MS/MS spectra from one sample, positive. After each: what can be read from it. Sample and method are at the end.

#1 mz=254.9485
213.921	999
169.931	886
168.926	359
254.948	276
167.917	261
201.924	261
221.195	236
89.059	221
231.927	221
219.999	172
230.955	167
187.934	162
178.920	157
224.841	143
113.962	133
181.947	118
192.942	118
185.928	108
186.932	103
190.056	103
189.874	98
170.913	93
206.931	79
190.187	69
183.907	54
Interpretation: Likely inorganic or metal-containing ion. tR 10.4 min.

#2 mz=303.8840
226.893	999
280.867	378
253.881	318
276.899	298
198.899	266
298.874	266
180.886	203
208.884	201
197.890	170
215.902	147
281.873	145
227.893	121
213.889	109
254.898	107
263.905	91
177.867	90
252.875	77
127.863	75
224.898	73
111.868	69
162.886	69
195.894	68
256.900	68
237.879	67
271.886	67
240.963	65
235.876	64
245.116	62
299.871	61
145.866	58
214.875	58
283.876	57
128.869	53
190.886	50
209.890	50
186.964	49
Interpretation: Likely inorganic or metal-containing ion. tR 10.5 min.

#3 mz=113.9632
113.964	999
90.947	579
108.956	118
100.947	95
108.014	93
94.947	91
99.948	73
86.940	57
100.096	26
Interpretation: Likely inorganic or metal-containing ion. tR 10.4 min.

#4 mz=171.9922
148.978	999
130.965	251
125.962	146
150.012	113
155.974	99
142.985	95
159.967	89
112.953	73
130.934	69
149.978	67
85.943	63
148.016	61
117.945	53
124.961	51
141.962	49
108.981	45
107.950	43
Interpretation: Likely inorganic or metal-containing ion. tR 10.5 min.

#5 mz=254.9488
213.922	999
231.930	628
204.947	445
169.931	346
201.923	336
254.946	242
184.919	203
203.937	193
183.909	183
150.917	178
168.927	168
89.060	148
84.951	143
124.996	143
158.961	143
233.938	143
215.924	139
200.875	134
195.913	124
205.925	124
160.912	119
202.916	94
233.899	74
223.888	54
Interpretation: Likely inorganic or metal-containing ion. tR 10.4 min.

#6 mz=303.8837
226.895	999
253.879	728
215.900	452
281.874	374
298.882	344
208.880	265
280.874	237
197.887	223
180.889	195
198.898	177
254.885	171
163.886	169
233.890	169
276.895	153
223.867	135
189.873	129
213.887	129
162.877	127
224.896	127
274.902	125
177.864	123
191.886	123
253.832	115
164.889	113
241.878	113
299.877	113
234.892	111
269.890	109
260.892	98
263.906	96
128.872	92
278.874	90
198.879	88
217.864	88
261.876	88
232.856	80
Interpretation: Likely inorganic or metal-containing ion. tR 10.5 min.

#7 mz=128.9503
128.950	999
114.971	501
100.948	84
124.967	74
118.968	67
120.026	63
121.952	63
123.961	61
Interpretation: Ion formula probably C2H3Cl2O2+. A better scan would help confirm this. tR 10.4 min.

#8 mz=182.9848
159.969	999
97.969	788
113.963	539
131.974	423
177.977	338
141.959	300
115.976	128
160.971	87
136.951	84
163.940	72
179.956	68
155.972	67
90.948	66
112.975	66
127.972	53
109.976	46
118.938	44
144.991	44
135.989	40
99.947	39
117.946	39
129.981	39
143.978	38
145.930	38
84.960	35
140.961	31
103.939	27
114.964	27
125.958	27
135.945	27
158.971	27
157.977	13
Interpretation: Likely inorganic or metal-containing ion. tR 10.4 min.

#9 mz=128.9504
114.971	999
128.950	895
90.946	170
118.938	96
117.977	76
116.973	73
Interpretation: Probably not a sample metabolite as such: iron adduct ion, FeC2H3NO2+. tR 10.4 min.

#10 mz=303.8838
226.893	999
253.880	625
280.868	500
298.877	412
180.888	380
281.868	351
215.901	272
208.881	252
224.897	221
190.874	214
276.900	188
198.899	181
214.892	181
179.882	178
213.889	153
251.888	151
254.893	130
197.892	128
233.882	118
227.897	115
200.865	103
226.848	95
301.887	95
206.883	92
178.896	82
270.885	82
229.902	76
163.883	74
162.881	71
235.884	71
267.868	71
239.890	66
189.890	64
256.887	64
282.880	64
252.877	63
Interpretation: Likely inorganic or metal-containing ion. A better scan would help confirm this. tR 10.4 min.

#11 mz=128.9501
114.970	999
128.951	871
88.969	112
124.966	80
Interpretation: Probably not a sample metabolite as such: iron adduct ion, FeC2H3NO2+. tR 10.4 min.

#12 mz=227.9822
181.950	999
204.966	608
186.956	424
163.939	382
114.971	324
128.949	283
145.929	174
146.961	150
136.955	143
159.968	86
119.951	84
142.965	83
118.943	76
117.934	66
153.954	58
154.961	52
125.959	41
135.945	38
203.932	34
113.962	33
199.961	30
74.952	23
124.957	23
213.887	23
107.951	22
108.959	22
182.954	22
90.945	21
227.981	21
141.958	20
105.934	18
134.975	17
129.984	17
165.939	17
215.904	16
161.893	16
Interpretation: Likely inorganic or metal-containing ion. tR 10.4 min.

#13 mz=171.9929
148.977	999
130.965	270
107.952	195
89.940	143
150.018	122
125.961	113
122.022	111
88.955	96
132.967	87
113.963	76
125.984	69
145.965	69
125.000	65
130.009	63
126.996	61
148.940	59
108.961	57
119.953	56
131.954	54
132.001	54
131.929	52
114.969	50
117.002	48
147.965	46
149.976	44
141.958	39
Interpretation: Likely inorganic or metal-containing ion. tR 10.5 min.

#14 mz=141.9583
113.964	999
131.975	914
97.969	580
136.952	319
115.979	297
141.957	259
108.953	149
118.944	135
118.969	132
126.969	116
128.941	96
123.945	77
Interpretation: Likely inorganic or metal-containing ion. tR 10.5 min.

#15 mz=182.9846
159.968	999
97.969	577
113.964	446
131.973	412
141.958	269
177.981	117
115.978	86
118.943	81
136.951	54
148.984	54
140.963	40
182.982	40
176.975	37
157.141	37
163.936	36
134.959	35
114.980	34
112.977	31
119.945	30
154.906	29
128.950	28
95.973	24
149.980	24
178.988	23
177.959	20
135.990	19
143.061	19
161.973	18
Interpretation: Likely inorganic or metal-containing ion. tR 10.4 min.

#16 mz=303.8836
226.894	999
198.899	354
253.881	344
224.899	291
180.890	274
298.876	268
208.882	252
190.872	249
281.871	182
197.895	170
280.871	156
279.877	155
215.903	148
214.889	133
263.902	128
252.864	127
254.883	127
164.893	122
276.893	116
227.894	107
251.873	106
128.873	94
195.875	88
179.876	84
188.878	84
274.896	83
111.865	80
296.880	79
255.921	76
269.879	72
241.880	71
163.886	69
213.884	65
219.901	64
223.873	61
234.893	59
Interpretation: Likely inorganic or metal-containing ion. tR 10.4 min.

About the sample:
Organism: Homo sapiens
Mass spectrometer: maXis
Study design: Fecal swab extracts from American Gut participants were profiled by untargeted LC-MS/MS. The design compares people who eat more than 30 types of plants per week with those who eat fewer than 10.
This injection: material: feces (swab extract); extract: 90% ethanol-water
Title: AMG Veg 500 09222016
Repository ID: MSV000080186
